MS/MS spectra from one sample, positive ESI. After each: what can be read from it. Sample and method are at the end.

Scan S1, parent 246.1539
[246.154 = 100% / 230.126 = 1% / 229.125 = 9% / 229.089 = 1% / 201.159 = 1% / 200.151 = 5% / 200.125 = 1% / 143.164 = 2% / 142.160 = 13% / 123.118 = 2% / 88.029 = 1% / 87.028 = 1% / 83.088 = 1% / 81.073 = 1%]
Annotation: The ion is C12H24NO2S+. This scan alone may not settle the call. tR 162 s.

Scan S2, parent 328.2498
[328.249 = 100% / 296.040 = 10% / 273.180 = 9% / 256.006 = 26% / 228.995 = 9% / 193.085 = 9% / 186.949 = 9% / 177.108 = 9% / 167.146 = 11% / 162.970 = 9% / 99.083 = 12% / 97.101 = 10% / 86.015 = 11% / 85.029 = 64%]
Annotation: Ion formula probably C18H34NO4+. tR 167 s.

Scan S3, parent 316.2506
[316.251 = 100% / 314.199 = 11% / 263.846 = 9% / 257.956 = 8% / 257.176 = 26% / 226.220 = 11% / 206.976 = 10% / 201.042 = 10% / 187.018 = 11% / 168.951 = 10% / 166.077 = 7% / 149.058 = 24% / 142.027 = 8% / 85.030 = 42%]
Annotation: Ion formula probably C17H34NO4+. tR 167 s.

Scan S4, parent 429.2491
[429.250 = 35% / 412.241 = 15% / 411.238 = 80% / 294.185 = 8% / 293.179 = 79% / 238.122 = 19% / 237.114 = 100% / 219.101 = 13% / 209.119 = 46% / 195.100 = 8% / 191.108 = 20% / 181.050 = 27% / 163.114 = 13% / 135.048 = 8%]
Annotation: C22H37O8+; most likely C22H36O8 as [M+H]+. No structure assigned. Confidence 0.87. tR 171 s.
Peaks:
163.114 C11H15O+
181.050 C9H9O4+
191.108 C12H15O2+
209.119 C12H17O3+
237.114 C13H17O4+
293.179 C17H25O4+
411.238 C22H35O7+ loss of H2O
429.250 C22H37O8+ (precursor)

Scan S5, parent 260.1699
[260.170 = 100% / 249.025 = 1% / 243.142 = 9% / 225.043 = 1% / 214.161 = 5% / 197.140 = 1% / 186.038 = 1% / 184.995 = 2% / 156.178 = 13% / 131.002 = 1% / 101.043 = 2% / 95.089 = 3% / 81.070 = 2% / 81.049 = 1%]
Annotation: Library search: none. No formula scored well. tR 173 s.

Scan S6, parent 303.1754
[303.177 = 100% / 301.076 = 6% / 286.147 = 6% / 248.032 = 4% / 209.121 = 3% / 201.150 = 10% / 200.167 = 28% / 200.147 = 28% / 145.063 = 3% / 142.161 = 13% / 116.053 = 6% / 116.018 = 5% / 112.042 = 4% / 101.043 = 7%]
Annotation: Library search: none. Tentative formulas, best first: C14H27N2O3S+ (score 0.66, explains 68%). Top candidate: [M+H]+ of C14H26N2O3S. Under C14H27N2O3S+: assigned ions: 200.167 C11H22NO2+, 200.147 C11H22NS+, 145.063 C5H9N2O3+, 142.161 C9H20N+, 116.053 C5H10NS+, 116.018 C4H6NOS+, 101.043 C5H9S+. tR 178 s.

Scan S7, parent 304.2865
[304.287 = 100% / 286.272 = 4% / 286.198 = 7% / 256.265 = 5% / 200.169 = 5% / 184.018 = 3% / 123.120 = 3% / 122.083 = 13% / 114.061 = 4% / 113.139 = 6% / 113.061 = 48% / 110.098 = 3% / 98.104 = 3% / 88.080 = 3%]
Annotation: Ion formula probably C17H38NO3+. This scan alone may not settle the call. Confidence 0.78. tR 182 s.
Peaks:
110.098 C7H12N+
113.061 C6H9O2+
122.083 C4H12NO3+
256.265 C16H34NO+ loss of CH4O2
304.287 C17H38NO3+ (precursor)

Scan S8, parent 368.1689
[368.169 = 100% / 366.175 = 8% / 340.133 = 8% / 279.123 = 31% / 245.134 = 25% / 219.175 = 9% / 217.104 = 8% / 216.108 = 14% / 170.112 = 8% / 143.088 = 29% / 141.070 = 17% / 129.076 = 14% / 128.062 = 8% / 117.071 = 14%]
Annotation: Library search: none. Tentative formulas, best first: C22H26NO2S+ (score 0.30, explains 66%). Small ions: 117.071 C9H9+. tR 182 s.

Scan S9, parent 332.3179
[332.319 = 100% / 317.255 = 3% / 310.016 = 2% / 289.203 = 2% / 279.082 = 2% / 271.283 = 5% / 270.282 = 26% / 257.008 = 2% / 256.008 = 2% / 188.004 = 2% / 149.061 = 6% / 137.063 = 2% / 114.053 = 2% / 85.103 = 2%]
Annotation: C19H42NO3+; most likely C19H41NO3 as [M+H]+. No structure assigned. This scan alone may not settle the call. Confidence 0.78. tR 190 s.
Possible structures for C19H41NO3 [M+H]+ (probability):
CCCCCCCCCCCCCN(CCO)CCOCCO (in silico), p=0.14
none of these, p=0.86
Peaks:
85.103 C6H13+
270.282 C17H36NO+ loss of C2H6O2
332.319 C19H42NO3+ (precursor)

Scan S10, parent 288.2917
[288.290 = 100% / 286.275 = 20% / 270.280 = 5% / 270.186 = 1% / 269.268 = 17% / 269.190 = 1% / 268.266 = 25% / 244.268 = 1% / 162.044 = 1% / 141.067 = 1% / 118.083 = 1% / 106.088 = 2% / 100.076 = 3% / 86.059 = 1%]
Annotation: The ion is C17H38NO2+. tR 192 s.

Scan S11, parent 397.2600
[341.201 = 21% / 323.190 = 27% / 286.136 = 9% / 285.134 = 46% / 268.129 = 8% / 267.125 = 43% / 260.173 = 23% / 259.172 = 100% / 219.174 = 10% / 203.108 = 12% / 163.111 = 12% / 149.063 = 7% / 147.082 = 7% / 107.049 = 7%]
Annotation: Ion formula probably C22H37O6+. This scan alone may not settle the call. Confidence 0.88. tR 194 s.
Peaks:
107.049 C7H7O+
147.082 C10H11O+
203.108 C13H15O2+
219.174 C15H23O+
267.125 C14H19O5+
285.134 C14H21O6+
323.190 C18H27O5+ loss of C4H10O
341.201 C18H29O6+ loss of C4H8

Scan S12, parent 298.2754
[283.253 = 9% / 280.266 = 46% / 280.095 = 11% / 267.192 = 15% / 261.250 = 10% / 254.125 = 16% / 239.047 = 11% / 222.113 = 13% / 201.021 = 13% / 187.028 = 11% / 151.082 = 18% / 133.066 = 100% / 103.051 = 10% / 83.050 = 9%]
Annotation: C18H36NO2+; most likely C18H35NO2 as [M+H]+. No structure assigned. tR 195 s.

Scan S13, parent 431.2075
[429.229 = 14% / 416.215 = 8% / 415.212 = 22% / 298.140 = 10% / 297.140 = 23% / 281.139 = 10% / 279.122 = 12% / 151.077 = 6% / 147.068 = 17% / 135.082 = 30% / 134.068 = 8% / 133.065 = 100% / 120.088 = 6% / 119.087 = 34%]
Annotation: C24H31O7+; most likely C24H30O7 as [M+H]+. No structure assigned. Confidence 0.89. tR 198 s.
Peaks:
119.087 C9H11+
133.065 C9H9O+
135.082 C9H11O+
147.068 C6H11O4+
151.077 C9H11O2+
281.139 C15H21O5+

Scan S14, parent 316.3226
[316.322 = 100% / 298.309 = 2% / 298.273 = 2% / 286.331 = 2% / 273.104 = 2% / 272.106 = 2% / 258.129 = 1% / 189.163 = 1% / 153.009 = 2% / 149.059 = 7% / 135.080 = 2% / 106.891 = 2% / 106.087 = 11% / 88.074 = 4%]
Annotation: Ion formula probably C19H42NO2+. tR 204 s.

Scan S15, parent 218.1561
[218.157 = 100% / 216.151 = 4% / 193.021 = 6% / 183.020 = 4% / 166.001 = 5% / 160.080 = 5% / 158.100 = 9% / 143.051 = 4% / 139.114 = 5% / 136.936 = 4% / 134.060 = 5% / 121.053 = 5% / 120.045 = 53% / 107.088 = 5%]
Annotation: C14H20NO+; most likely C14H19NO as [M+H]+. No structure assigned. This scan alone may not settle the call. Confidence 0.70. tR 208 s.
Peaks:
107.088 C8H11+
120.045 C7H6NO+ loss of C7H14
134.060 C8H8NO+ loss of C6H12
139.114 C9H15O+ loss of C5H5N
218.157 C14H20NO+ (precursor)

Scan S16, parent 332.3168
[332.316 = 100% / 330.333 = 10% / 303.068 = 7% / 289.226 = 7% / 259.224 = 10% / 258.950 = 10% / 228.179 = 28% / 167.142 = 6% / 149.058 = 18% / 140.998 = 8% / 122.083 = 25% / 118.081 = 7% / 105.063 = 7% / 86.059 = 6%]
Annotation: Ion formula probably C19H42NO3+. This scan alone may not settle the call. tR 213 s.

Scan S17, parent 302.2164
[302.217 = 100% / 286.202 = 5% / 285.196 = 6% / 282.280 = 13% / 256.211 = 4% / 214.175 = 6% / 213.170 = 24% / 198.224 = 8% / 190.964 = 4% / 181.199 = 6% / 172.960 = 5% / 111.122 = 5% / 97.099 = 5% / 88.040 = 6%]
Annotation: Ion formula probably C16H32NO2S+. This scan alone may not settle the call. tR 220 s.

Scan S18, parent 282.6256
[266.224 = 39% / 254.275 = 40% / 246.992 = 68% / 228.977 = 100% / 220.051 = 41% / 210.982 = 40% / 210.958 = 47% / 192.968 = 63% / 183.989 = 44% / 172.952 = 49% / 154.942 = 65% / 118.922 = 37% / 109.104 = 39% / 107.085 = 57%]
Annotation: Reads as inorganic or metal-containing ion. This scan alone may not settle the call. Confidence 0.69. tR 230 s.

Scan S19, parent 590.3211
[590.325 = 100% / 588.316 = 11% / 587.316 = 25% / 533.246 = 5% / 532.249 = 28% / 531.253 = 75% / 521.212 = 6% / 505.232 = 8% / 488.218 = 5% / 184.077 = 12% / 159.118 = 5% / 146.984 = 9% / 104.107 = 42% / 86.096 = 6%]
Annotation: A weak lead: LPC 22:6, C30H50NO7P, [M+Na]+. Confidence 0.62. tR 235 s.
Peaks:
86.096 C5H12N+
104.107 C5H14NO+
146.984 C2H5NaO4P+
159.118 C12H15+
184.077 C12H10NO+
488.218 C24H36NNaO6P+
531.253 C27H41NaO7P+ loss of C3H9N
532.249 C26H40NNaO7P+ loss of C4H10
590.325 C30H50NNaO7P+ (precursor)

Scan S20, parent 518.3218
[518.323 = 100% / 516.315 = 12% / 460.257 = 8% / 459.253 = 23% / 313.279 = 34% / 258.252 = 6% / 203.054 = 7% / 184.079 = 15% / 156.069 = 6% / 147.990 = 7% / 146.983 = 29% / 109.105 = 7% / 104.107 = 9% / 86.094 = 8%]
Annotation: A weak lead: LPC 16:0, C24H50NO7P, [M+Na]+. tR 240 s.

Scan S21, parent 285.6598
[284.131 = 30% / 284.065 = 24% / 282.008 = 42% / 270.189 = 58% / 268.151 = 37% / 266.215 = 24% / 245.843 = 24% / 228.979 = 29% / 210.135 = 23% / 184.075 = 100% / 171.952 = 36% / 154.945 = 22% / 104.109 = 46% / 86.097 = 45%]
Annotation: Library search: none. No formula scored well. tR 248 s.

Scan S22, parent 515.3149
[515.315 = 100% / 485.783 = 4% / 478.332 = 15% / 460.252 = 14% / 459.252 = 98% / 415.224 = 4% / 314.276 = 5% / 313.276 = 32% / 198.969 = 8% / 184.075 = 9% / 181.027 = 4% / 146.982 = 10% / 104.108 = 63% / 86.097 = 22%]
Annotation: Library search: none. No formula scored well. Precursor loses C4H8 to 459.252. Small ions: 104.108 C5H14NO+, 86.097 C5H12N+. Often a marker: 104.108 (choline); isomers are possible. tR 249 s.

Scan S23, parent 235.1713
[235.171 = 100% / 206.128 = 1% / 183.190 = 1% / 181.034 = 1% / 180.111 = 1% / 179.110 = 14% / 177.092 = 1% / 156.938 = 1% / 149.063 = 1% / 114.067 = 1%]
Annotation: The ion is C15H23O2+. This scan alone may not settle the call. tR 249 s.

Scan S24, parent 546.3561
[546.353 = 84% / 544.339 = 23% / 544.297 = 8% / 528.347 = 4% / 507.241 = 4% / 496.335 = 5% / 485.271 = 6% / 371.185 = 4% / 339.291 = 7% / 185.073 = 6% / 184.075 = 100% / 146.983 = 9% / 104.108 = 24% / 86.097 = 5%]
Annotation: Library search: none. Tentative formulas, best first: C26H54NNaO7P+ (score 0.48, explains 67%); C30H48N3O6+ (score 0.40, explains 58%). Small ions: 104.108 C5H14NO+, 86.097 C5H12N+. Often a marker: 104.108 (choline); isomers are possible. tR 250 s.

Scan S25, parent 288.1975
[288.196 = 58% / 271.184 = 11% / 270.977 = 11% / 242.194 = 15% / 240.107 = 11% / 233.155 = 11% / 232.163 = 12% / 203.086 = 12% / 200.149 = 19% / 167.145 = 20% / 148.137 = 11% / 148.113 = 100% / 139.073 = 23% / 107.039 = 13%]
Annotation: Ion formula probably C18H26NO2+. Confidence 0.55. tR 254 s.
Peaks:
148.113 C10H14N+
167.145 C11H19O+
233.155 C15H21O2+ loss of C3H5N
242.194 C17H24N+ loss of CH2O2
288.196 C18H26NO2+ (precursor)

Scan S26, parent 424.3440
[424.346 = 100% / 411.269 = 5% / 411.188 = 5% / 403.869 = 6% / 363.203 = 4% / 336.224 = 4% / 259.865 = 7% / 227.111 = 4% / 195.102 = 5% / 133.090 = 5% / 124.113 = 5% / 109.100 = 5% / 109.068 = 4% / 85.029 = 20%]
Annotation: Ion formula probably C25H46NO4+. tR 254 s.

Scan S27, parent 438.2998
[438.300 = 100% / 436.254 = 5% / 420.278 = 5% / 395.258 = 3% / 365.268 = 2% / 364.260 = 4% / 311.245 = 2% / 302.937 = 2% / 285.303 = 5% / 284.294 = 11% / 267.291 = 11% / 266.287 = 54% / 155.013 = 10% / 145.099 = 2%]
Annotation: A weak lead: LPE O-16:1, C21H44NO6P, [M+H]+. This scan alone may not settle the call. Confidence 0.69. tR 256 s.
Peaks:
266.287 C18H36N+
395.258 C19H40O6P+ loss of C2H5N
438.300 C21H45NO6P+ (precursor)

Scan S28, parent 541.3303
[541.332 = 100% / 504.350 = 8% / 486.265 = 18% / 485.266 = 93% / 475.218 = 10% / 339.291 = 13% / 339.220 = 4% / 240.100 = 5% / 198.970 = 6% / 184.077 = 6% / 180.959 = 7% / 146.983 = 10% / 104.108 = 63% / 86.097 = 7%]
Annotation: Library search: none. No formula scored well. Small ions: 104.108 C5H14NO+, 86.097 C5H12N+. Often a marker: 104.108 (choline); isomers are possible. tR 260 s.

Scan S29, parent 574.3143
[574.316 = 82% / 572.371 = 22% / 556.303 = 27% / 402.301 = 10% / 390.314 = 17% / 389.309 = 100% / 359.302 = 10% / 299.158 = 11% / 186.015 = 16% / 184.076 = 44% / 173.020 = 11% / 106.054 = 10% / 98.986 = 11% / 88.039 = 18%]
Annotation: Likely the lipid LPS 22:4 (C28H48NO9P, [M+H]+). Confidence 0.74. tR 264 s.
Peaks:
88.039 C3H6NO2+
98.986 H4O4P+
389.309 C25H41O3+
556.303 C28H47NO8P+ loss of H2O
574.316 C28H49NO9P+ (precursor)

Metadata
Organism: Mus musculus
Instrument: Bruker impact HD (Q-TOF)
Sample metadata: time: embryonic day 17.5; material: maternal brain
Project: Maternal and fetal metabolites during MIA (mouse) Streptomycin/control E17.5
